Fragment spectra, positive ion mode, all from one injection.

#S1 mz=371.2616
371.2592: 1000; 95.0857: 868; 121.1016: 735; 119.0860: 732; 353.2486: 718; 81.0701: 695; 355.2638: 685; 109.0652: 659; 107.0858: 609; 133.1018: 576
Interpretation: Tentative composition C20H36NO5+. What was isolated is the M+1 isotope of that ion. Estimated probability 0.68. RT 3.5 min.

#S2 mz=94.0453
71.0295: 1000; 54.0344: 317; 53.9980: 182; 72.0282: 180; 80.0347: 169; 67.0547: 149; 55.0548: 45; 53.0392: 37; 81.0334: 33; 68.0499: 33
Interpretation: No annotation. RT 3.6 min.

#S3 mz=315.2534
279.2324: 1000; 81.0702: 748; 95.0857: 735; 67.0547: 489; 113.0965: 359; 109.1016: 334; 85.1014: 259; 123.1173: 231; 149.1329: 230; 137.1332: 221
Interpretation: C18H35O4+; most likely C18H34O4 as [M+H]+. No structure assigned. Class: Fatty Acyls. Estimated probability 0.92. RT 3.9 min.
Peaks: 67.0547 C5H7+ | 81.0702 C6H9+ | 85.1014 C6H13+ | 95.0857 C7H11+ | 109.1016 C8H13+ | 113.0965 C7H13O+ | 123.1173 C9H15+ | 137.1332 C10H17+ | 149.1329 C11H17+ | 279.2324 C18H31O2+

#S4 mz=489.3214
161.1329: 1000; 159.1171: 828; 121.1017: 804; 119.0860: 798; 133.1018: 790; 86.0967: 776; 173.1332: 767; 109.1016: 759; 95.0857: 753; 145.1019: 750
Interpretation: By mass alone: 173.1332 C13H17+, 161.1329 C12H17+, 159.1171 C12H15+, 145.1019 C11H13+, 133.1018 C10H13+, 121.1017 C9H13+, 119.0860 C9H11+, 109.1016 C8H13+, 95.0857 C7H11+, 86.0967 C5H12N+. Possible markers: 86.0967 (leucine or isoleucine immonium). RT 3.6 min.

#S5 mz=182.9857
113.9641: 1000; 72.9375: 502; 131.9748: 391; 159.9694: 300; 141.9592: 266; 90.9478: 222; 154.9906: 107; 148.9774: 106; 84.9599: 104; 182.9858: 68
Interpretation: Reads as inorganic or metal-containing ion. Estimated probability 0.80. RT 3.8 min.

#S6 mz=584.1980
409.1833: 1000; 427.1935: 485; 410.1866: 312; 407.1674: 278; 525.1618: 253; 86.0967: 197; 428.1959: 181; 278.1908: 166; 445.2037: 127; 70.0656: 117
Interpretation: By mass alone: 86.0967 C5H12N+, 70.0656 C4H8N+. Possible markers: 86.0967 (leucine or isoleucine immonium). RT 3.7 min.

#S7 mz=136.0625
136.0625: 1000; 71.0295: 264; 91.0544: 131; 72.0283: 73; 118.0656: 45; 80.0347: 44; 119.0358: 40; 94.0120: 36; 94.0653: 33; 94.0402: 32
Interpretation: Tentative composition C5H6N5+. RT 3.8 min.

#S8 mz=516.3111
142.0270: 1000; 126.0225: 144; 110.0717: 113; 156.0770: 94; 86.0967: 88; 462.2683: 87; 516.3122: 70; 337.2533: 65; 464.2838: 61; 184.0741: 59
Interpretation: By mass alone: 156.0770 C6H10N3O2+, 110.0717 C5H8N3+, 86.0967 C5H12N+. Tentative formulas, best first: C25H46N3O6S+ (score 0.24, explains 90%). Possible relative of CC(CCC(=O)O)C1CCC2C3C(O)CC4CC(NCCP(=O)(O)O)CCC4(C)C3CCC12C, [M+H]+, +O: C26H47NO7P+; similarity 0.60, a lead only. RT 3.5 min.

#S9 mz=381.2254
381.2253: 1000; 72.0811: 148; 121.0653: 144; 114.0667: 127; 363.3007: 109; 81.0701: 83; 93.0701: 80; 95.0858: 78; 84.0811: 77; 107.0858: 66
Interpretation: By mass alone: 121.0653 C8H9O+, 114.0667 C4H8N3O+, 107.0858 C8H11+, 95.0858 C7H11+, 93.0701 C7H9+, 84.0811 C5H10N+, 81.0701 C6H9+, 72.0811 C4H10N+. Possible markers: 84.0811 (lysine or pipecolate immonium). Tentative formulas, best first: C17H29N6O4+ (score 0.13, explains 94%). RT 3.5 min.

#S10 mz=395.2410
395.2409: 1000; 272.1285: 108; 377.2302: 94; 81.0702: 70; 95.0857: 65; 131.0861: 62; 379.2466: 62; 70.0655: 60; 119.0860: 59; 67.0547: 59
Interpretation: Precursor loses H2O to 377.2302. By mass alone: 131.0861 C10H11+, 119.0860 C9H11+, 95.0857 C7H11+, 81.0702 C6H9+, 70.0655 C4H8N+, 67.0547 C5H7+. Possible markers: 70.0655 (proline immonium). RT 3.5 min.

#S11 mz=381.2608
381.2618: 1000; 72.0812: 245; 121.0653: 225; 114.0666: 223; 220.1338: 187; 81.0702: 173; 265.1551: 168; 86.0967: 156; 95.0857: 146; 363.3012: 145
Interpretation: By mass alone: 121.0653 C8H9O+, 114.0666 C4H8N3O+, 95.0857 C7H11+, 86.0967 C5H12N+, 81.0702 C6H9+, 72.0812 C4H10N+. Possible markers: 86.0967 (leucine or isoleucine immonium). Tentative formulas, best first: C18H33N6O3+ (score 0.10, explains 95%). RT 3.6 min.

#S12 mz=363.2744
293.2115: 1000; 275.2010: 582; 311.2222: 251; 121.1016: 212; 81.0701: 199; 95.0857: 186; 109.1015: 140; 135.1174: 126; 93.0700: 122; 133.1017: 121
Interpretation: Tentative composition C19H39O6+. Estimated probability 0.53. RT 3.6 min.
Peaks: 81.0701 C6H9+ | 93.0700 C7H9+ | 95.0857 C7H11+ | 109.1015 C8H13+ | 121.1016 C9H13+ | 133.1017 C10H13+ | 135.1174 C10H15+ | 275.2010 C18H27O2+ | 293.2115 C18H29O3+ | 311.2222 C18H31O4+

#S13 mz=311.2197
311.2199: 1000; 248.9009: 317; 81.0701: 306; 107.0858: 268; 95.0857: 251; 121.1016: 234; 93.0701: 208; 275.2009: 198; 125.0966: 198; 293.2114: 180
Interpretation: C16H32NaO4+; most likely C16H32O4 as [M+Na]+. No structure assigned. Another ion of the same compound would help confirm this. Estimated probability 0.87. RT 3.9 min.
Peaks: 81.0701 C6H9+ | 93.0701 C7H9+ | 95.0857 C7H11+ | 107.0858 C8H11+ | 121.1016 C9H13+ | 125.0966 C8H13O+ | 311.2199 C16H32NaO4+ precursor

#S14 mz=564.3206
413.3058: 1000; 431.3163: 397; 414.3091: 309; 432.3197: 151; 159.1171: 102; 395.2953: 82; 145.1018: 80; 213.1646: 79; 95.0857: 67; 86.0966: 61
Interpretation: C27H50NO9S+; most likely C27H46O9S as [M+NH4]+. No structure assigned. RT 3.8 min.

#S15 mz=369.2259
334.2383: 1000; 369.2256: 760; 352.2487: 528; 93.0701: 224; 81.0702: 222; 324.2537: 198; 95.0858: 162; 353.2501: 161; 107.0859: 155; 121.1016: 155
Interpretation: Tentative composition C18H34NaO6+. RT 3.7 min.

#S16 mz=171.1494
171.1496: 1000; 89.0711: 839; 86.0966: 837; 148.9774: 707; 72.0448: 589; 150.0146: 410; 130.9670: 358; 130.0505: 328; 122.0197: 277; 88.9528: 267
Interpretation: Ion formula C9H19N2O+; adduct and structure open. A better scan would help confirm this. RT 3.5 min.

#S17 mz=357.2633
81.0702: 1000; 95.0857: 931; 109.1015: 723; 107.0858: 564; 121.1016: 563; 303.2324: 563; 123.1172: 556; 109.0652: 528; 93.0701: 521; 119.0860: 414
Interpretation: Precursor loses 3 H2O to 303.2324. By mass alone: 123.1172 C9H15+, 121.1016 C9H13+, 119.0860 C9H11+, 109.1015 C8H13+, 109.0652 C7H9O+, 107.0858 C8H11+, 95.0857 C7H11+, 93.0701 C7H9+, 81.0702 C6H9+. RT 3.6 min.

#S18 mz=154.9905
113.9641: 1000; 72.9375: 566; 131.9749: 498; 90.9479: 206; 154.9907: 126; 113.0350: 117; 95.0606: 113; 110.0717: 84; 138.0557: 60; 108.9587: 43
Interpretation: Reads as inorganic or metal-containing ion. Estimated probability 0.80. RT 3.6 min.

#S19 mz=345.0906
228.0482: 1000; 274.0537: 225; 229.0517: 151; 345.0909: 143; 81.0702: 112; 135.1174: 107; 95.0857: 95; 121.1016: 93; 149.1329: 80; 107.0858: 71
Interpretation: Tentative composition C17H17N2O4S+. A better scan would help confirm this. Estimated probability 0.72. RT 3.8 min.
Peaks: 81.0702 C6H9+ | 95.0857 C7H11+ | 107.0858 C8H11+ | 121.1016 C9H13+ | 228.0482 C13H10NOS+ | 274.0537 C14H12NO3S+ | 345.0909 C17H17N2O4S+ precursor

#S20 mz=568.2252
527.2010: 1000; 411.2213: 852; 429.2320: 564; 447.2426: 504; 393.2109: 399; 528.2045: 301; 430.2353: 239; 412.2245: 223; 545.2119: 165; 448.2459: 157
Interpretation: No confident match or formula. RT 3.7 min.

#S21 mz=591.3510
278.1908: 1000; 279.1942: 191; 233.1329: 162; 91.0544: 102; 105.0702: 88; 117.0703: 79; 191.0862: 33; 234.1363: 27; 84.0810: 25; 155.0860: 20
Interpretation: By mass alone: 117.0703 C9H9+, 105.0702 C8H9+, 91.0544 C7H7+. RT 3.7 min.

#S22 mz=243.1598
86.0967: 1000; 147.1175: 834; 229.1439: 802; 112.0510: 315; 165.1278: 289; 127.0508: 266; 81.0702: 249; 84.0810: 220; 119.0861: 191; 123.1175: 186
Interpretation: By mass alone: 165.1278 C11H17O+, 123.1175 C9H15+, 86.0967 C5H12N+, 84.0810 C5H10N+, 81.0702 C6H9+. Possible markers: 86.0967 (leucine or isoleucine immonium), 84.0810 (lysine or pipecolate immonium). RT 3.5 min.

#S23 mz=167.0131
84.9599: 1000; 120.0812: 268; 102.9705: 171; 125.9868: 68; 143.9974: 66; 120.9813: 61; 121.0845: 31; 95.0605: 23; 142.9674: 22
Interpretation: Reads as calcium adduct ion (CaC5H7N2O2+). Estimated probability 0.86. RT 3.7 min.

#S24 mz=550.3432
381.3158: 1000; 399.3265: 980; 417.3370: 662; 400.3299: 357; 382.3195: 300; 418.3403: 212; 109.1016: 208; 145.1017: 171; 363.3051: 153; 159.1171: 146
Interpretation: C27H52NO8S+; most likely C27H48O8S as [M+NH4]+. No structure assigned. RT 3.8 min.

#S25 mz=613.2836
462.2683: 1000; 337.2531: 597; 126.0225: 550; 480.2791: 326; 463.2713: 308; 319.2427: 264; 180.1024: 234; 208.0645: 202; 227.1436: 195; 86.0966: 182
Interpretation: Ion formula C26H49N2O10S2+; adduct and structure open. Class: Steroids and steroid derivatives. Estimated probability 0.99. RT 3.7 min.
Peaks: 86.0966 C5H12N+ | 126.0225 C2H8NO3S+ | 180.1024 C10H14NO2+ | 208.0645 C7H14NO4S+ | 227.1436 C16H19O+

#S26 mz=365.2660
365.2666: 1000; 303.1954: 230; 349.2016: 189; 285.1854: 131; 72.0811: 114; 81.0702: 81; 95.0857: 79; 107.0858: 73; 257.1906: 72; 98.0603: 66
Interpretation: By mass alone: 107.0858 C8H11+, 98.0603 C5H8NO+, 95.0857 C7H11+, 81.0702 C6H9+, 72.0811 C4H10N+. RT 3.9 min.

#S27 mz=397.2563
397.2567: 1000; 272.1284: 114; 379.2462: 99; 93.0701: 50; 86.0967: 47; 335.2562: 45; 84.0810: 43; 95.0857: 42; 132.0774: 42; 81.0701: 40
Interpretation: Precursor loses H2O to 379.2462. By mass alone: 95.0857 C7H11+, 93.0701 C7H9+, 86.0967 C5H12N+, 84.0810 C5H10N+, 81.0701 C6H9+. Possible markers: 86.0967 (leucine or isoleucine immonium), 84.0810 (lysine or pipecolate immonium). RT 3.5 min.

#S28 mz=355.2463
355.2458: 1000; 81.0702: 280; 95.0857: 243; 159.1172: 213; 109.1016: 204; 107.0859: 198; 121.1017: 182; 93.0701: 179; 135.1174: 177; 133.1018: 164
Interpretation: C18H36NaO5+; most likely C18H36O5 as [M+Na]+. No structure assigned. Class: Fatty Acyls. Another ion of the same compound would help confirm this. Estimated probability 0.84. RT 3.6 min.
Peaks: 81.0702 C6H9+ | 93.0701 C7H9+ | 95.0857 C7H11+ | 107.0859 C8H11+ | 109.1016 C8H13+ | 121.1017 C9H13+ | 133.1018 C10H13+ | 135.1174 C10H15+ | 159.1172 C12H15+ | 355.2458 C18H36NaO5+ precursor

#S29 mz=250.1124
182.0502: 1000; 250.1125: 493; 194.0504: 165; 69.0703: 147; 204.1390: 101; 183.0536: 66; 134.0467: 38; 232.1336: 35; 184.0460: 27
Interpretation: [M+H]+ of C11H15N5S; best candidate, uncertain: N-(3-methylbut-2-enyl)-2-methylsulfanyl-7H-purin-6-amine, CSc1nc(NCC=C(C)C)c2[nH]cnc2n1. Class: Imidazopyrimidines. Estimated probability 0.69. RT 3.6 min.
Peaks: 69.0703 C5H9+ | 182.0502 C6H8N5S+ | 194.0504 C7H8N5S+ | 250.1125 C11H16N5S+ precursor
Possible structures for C11H15N5S [M+H]+ (probability): N-(3-methylbut-2-enyl)-2-methylsulfanyl-7H-purin-6-amine, CSc1nc(NCC=C(C)C)c2[nH]cnc2n1 (69%) | other (31%)

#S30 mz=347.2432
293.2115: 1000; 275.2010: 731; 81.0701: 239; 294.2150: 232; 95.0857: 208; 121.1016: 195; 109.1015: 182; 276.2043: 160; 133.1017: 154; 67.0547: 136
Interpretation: C18H35O6+; most likely C18H34O6 as [M+H]+. No structure assigned. Class: Fatty Acyls. Estimated probability 1.00. RT 3.6 min.
Peaks: 67.0547 C5H7+ | 81.0701 C6H9+ | 95.0857 C7H11+ | 109.1015 C8H13+ | 121.1016 C9H13+ | 133.1017 C10H13+ | 275.2010 C18H27O2+ | 293.2115 C18H29O3+
Possible structures for C18H34O6 [M+H]+ (probability): Phloionic acid, O=C(O)CCCCCCCC(O)C(O)CCCCCCCC(=O)O (30%) | other (70%)

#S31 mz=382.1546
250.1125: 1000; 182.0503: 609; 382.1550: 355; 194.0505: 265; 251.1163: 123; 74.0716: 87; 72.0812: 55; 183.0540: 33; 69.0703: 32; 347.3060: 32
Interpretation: [M+H]+ of C16H23N5O4S, probably CSc1nc(NCC=C(C)C)c2ncn(C3OC(CO)C(O)C3O)c2n1. Class: Purine nucleosides. Estimated probability 0.74. RT 3.6 min.
Peaks: 72.0812 C4H10N+ | 182.0503 C6H8N5S+ | 194.0505 C7H8N5S+ | 250.1125 C11H16N5S+ (*n1cnc2c(NCC=C(C)C)nc(SC)nc21) | 382.1550 C16H24N5O4S+ precursor
Possible structures for C16H23N5O4S [M+H]+ (probability): CSc1nc(NCC=C(C)C)c2ncn(C3OC(CO)C(O)C3O)c2n1 (74%) | other (26%)

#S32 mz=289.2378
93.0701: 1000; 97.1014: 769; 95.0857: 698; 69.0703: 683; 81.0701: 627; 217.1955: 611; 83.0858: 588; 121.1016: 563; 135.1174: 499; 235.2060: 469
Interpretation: C16H33O4+; most likely C16H32O4 as [M+H]+. No structure assigned. Class: Fatty Acyls. Estimated probability 1.00. RT 3.9 min.
Peaks: 69.0703 C5H9+ | 81.0701 C6H9+ | 83.0858 C6H11+ | 93.0701 C7H9+ | 95.0857 C7H11+ | 97.1014 C7H13+ | 121.1016 C9H13+ | 135.1174 C10H15+ | 217.1955 C16H25+ | 235.2060 C16H27O+
Possible structures for C16H32O4 [M+H]+ (probability): 10,16-dihydroxyhexadecanoic acid, O=C(O)CCCCCCCCC(O)CCCCCCO (13%) | 9,16-dihydroxy-palmitic acid, O=C(O)CCCCCCCC(O)CCCCCCCO (5%) | 11,16-dihydroxyhexadecanoic acid, O=C(O)CCCCCCCCCC(O)CCCCCO (3%) | other (79%)

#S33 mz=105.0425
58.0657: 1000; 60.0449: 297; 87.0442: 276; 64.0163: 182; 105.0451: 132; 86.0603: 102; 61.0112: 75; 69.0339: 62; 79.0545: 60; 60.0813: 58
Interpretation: Ion formula C4H6N2Na+; adduct and structure open. Another ion of the same compound would help confirm this. Some main peaks are unassigned, so the spectrum may be mixed. RT 3.6 min.

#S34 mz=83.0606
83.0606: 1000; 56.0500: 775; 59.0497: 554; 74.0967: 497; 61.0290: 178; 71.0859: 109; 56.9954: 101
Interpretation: [M+H]+ of C4H6N2; best candidate, uncertain: Fomepizole, Cc1cn[nH]c1. RT 3.7 min.

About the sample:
Sample origin: Mus musculus
MS platform: Q-Exactive
Run details: material: feces
Title: assorted dataset
